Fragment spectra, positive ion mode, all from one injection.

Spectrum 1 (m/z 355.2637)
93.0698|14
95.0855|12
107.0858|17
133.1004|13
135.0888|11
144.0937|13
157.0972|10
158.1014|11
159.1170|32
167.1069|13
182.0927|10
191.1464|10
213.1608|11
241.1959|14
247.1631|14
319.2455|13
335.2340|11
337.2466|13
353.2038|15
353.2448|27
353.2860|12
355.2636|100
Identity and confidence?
Tentative composition C24H35O2+. May be an in-source fragment. Eluted at 3.3 min.

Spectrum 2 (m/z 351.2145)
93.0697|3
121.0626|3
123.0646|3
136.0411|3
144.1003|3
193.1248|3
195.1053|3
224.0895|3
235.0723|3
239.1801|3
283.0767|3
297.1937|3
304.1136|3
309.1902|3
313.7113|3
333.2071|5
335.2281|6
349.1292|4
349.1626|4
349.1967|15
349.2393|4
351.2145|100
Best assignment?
Tentative composition C18H32NaO5+. A better scan would help confirm this. Eluted at 3.1 min.

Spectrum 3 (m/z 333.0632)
81.0711|7
97.0647|6 C6H9O+
105.0338|25 C7H5O+
121.0681|6
121.1016|5 C9H13+
130.0647|20 C9H8N+
131.0478|5
148.0746|5
149.0597|100 C9H9O2+
150.0640|16
151.0715|7 C4H11N2O4+
171.0961|5
176.0664|4 C5H10N3O4+
180.0943|4
191.0743|4
193.1699|5
205.0899|4
222.0763|7 C11H12NO4+
331.1543|4
331.1958|4
331.2449|5
333.0649|45 C12H14N4NaO4S+ precursor
What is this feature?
Tentatively Sulfadimethoxine, COc1cc(NS(=O)(=O)c2ccc(N)cc2)nc(OC)n1 (C12H14N4O4S, [M+Na]+). Another ion of the same compound would help confirm this. (p = 0.53). Eluted at 3.2 min.

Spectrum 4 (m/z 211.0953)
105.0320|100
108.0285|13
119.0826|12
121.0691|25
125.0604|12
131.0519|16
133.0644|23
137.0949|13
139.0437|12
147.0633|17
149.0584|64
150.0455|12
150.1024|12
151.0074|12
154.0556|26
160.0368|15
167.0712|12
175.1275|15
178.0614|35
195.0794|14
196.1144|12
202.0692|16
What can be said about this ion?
Tentative composition C9H16NaO4+. A better scan would help confirm this. Eluted at 3.1 min.

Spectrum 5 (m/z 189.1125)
81.0704|7 C6H9+
83.0487|4 C5H7O+
83.0844|10
91.0543|3 C7H7+ (C2H10O4 lost)
97.1018|50 C7H13+ (C2H4O4 lost)
107.0841|5
125.0957|75 C8H13O+ (CH2O2 + H2O lost)
134.0255|3
135.0831|13
143.1017|5
147.0877|4
148.0336|3
148.1447|4
153.0922|8
168.0494|3
170.0562|5
171.1008|44 C9H15O3+ (H2O lost)
172.1098|5
178.0704|5
180.0990|3
181.0284|3
189.1124|100 C9H17O4+ precursor
What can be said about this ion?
Tentatively Azelaic acid, O=C(O)CCCCCCCC(=O)O (C9H16O4, [M+H]+). Class: Fatty Acyls. (p = 0.66). Eluted at 3.0 min.
Chance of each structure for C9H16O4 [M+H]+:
- Azelaic acid, O=C(O)CCCCCCCC(=O)O (66%)
- none of these (34%)

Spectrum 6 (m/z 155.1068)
81.0706|10 C6H9+ (C3H6O2 lost)
83.0513|7
85.0275|8 C4H5O2+ (C5H10 lost)
91.0522|5
93.0713|21
95.0854|100 C7H11+ (C2H4O2 lost)
96.0893|9
99.0759|9
109.1013|37 C8H13+ (CH2O2 lost)
110.1019|11
111.0835|8
113.0624|11
113.9610|10
119.0835|16
127.1055|6
128.1097|8
131.0396|8
133.9693|5
137.0972|25
145.0523|8
153.0066|6
155.1064|84 C9H15O2+ precursor
Best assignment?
Likely formula C9H14O2 ([M+H]+, ion C9H15O2+). A better scan would help confirm this. (p = 0.92). Eluted at 3.3 min.
Chance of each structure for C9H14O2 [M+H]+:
- Octahydrocoumarin, trans-(-)-, O=C1CCC2CCCCC2O1 (30%)
- 5-pent-1-enyloxolan-2-one, CCCC=CC1CCC(=O)O1 (16%)
- 5-(3-methylbut-1-enyl)oxolan-2-one, CC(C)C=CC1CCC(=O)O1 (4%)
- 5-(2,2-dimethylcyclopropyl)oxolan-2-one, CC1(C)CC1C1CCC(=O)O1 (3%)
- none of these (47%)

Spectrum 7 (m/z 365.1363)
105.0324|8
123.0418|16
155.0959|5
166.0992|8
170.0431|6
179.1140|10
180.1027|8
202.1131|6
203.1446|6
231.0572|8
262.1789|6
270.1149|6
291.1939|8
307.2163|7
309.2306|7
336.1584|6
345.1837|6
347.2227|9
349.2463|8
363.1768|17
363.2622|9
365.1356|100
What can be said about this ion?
Tentative composition C20H22NaO5+. A better scan would help confirm this. Eluted at 3.3 min.

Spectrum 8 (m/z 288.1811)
82.0650|14 C5H8N+
83.0681|5
95.0845|5
98.0948|8
99.0798|15 C6H11O+
111.0790|7
117.0571|6
121.0638|6 C8H9O+
128.0707|68 C6H10NO2+
132.0804|9 C9H10N+
146.0810|9 C6H12NO3+
147.1143|4
160.0695|4
170.1171|26 C9H16NO2+
174.0757|100 C7H12NO4+
175.0760|11
178.0865|6
242.1764|51
243.1768|13
253.1418|5
270.1747|6
288.1819|8 C14H26NO5+ precursor
Annotation?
Tentative composition C14H26NO5+. (p = 0.68). Eluted at 3.0 min.

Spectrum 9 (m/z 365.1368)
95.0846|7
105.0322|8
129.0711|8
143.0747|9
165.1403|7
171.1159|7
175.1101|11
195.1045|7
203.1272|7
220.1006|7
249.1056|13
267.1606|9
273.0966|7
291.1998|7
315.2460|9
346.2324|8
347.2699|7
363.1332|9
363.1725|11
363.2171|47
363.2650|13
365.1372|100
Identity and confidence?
Tentative composition C20H22NaO5+. A better scan would help confirm this. Eluted at 3.2 min.

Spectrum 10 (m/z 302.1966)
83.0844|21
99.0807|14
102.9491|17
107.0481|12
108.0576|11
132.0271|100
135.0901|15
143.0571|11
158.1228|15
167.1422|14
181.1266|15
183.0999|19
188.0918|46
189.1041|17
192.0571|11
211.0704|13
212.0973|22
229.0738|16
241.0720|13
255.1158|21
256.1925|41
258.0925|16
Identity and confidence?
Tentative composition C15H28NO5+. Some main peaks are unassigned, so the spectrum may be mixed. Eluted at 3.2 min.

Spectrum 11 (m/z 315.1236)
83.0477|3
99.0415|3
99.0797|2
105.0348|15
107.0490|2
123.0835|2
127.0545|2
131.0830|2
133.0619|4
149.0281|2
149.0597|100 C9H9O2+
150.0644|12
157.1005|3
167.0680|2
185.1075|2
195.1005|3
196.1092|2
261.1446|2
279.1398|3
281.1586|2
313.1765|2
313.2504|3
Which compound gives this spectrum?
[M+H]+ of C18H18O5; a weak lead is Diethylene glycol dibenzoate, O=C(OCCOCCOC(=O)c1ccccc1)c1ccccc1 or something close to it. A better scan would help confirm this. (p = 0.52). Eluted at 3.1 min.
Chance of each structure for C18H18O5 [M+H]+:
- Diethylene glycol dibenzoate, O=C(OCCOCCOC(=O)c1ccccc1)c1ccccc1 (40%)
- none of these (60%)

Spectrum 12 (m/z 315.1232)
86.0957|2
94.0706|2
97.0663|2
103.0595|2
105.0338|13 C7H5O+ benzoyl
107.0491|17 C7H7O+
125.0978|2
135.0795|2
146.0595|2
147.0815|3
149.0600|100 C9H9O2+
150.0627|6
158.0677|2
173.1153|3
173.1348|2
200.1675|2
211.0802|2
227.1209|2
230.0670|2
247.0887|2
279.1359|3
313.0804|3
What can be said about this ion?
Likely Diethylene glycol dibenzoate, O=C(OCCOCCOC(=O)c1ccccc1)c1ccccc1 (C18H18O5, [M+H]+). A better scan would help confirm this. (p = 0.78). Eluted at 3.2 min.
Chance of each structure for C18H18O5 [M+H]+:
- Diethylene glycol dibenzoate, O=C(OCCOCCOC(=O)c1ccccc1)c1ccccc1 (78%)
- none of these (22%)

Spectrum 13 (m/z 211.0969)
78.0407|2
80.9905|2
81.9945|2
105.0341|68 C7H5O+ benzoyl
106.0244|3
119.0529|2
123.0212|2
123.0789|4
128.0662|2
134.0995|3
134.9697|2
135.1172|6
137.0982|5
149.0595|100 C9H9O2+ (C2H6O2 lost)
149.1410|2
150.0632|11
153.0553|2
165.0568|4
178.0796|2
184.0738|3
185.0809|2
191.0593|4
Annotation?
Likely 2-(2-Hydroxyethoxy)ethyl benzoate, O=C(OCCOCCO)c1ccccc1 (C11H14O4, [M+H]+). (p = 0.73). Eluted at 3.3 min.
Chance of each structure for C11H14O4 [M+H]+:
- 2-(2-Hydroxyethoxy)ethyl benzoate, O=C(OCCOCCO)c1ccccc1 (73%)
- none of these (27%)

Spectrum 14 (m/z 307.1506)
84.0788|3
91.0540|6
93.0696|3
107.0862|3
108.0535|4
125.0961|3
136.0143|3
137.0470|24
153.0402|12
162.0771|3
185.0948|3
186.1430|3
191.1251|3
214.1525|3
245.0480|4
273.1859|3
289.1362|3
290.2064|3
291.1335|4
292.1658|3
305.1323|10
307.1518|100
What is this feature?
Low-mass fragments fit 125.0961 C8H13O+, 107.0862 C8H11+, 93.0696 C7H9+, 91.0540 C7H7+. Commonly read as 91.0540 (benzyl or tropylium), though other structures fit. No formula scored well. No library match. Eluted at 3.1 min.

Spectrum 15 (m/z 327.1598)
105.0694|7 C8H9+
121.0646|16 C8H9O+
121.1031|7
122.0350|13
123.0802|8 C8H11O+
131.0493|16 C9H7O+
133.0657|16 C9H9O+
133.1011|6 C10H13+
137.0592|100 C8H9O2+
138.0621|10
145.0660|10
151.0754|8 C9H11O2+
163.0764|33 C10H11O2+
164.0777|13
181.0619|6
189.0876|10
210.1114|8
295.1333|21 C19H19O3+ (CH4O lost)
296.1387|7
325.2030|60
325.2539|9
327.1556|13 C20H23O4+ precursor
Identity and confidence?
Likely formula C20H22O4 ([M+H]+, ion C20H23O4+). A better scan would help confirm this. (p = 0.73). Eluted at 3.1 min.

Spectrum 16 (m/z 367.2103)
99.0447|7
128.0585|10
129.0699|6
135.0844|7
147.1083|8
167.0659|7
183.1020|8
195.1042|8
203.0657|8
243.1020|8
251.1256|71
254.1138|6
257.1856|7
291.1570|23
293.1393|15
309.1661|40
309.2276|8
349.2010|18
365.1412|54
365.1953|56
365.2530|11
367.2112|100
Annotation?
Tentative composition C18H32NaO6+. A better scan would help confirm this. Eluted at 3.1 min.

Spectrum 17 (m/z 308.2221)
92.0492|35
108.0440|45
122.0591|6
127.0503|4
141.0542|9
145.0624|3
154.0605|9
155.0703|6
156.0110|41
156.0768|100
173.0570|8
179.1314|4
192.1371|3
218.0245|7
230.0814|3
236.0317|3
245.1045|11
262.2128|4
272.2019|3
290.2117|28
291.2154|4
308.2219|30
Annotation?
Likely formula C18H29NO3 ([M+H]+, ion C18H30NO3+). Eluted at 3.2 min.

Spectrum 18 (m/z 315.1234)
77.0387|4
81.0682|4
83.0504|3
105.0325|30
105.0675|2
107.0488|11 C7H7O+
108.0552|4
133.0654|15 C9H9O+
149.0595|100 C9H9O2+
150.0645|7
151.0669|3
153.0211|2
180.0745|3
191.1048|3
210.0658|2
227.0583|3
245.0701|5
253.1796|3
263.0817|6
298.2198|2
313.1615|2
313.2155|5
Best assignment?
Tentatively Diethylene glycol dibenzoate, O=C(OCCOCCOC(=O)c1ccccc1)c1ccccc1 (C18H18O5, [M+H]+). (p = 0.51). Eluted at 3.0 min.
Chance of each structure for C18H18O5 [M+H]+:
- Diethylene glycol dibenzoate, O=C(OCCOCCOC(=O)c1ccccc1)c1ccccc1 (51%)
- none of these (49%)

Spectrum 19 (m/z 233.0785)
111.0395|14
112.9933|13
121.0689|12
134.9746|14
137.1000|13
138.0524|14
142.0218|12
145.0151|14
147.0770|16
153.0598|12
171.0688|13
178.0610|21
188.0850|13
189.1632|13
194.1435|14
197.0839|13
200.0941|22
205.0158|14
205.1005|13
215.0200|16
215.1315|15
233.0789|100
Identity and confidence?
Tentative composition C11H14NaO4+. A better scan would help confirm this. Some main peaks are unassigned, so the spectrum may be mixed. Eluted at 3.1 min.

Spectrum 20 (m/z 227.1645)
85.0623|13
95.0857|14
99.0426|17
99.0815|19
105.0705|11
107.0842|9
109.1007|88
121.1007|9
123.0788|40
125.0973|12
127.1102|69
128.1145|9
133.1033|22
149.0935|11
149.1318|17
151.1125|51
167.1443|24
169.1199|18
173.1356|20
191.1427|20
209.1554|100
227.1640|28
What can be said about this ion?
The ion is C13H23O3+. A better scan would help confirm this. Eluted at 3.0 min.

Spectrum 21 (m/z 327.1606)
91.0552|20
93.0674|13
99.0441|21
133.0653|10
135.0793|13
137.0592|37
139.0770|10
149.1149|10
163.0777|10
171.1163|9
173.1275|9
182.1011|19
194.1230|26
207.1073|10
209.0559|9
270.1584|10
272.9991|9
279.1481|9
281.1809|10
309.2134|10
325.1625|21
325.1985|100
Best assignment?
The ion is C20H23O4+. A better scan would help confirm this. Some main peaks are unassigned, so the spectrum may be mixed. Eluted at 3.1 min.

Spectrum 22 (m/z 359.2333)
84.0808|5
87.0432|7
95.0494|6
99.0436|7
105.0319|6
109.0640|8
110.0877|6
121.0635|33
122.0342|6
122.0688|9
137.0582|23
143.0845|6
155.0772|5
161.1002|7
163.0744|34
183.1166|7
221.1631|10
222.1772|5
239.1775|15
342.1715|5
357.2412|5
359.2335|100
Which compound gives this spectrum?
The ion is C21H31N2O3+. A better scan would help confirm this. Eluted at 3.1 min.

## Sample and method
Source: Homo sapiens
Acquired on: maXis
Recent antibiotic use: <1 month
Material: stool
Extract: ethanol extraction
Title: CMI - UVA Fecal Metabolomics 10.11.2018
Repository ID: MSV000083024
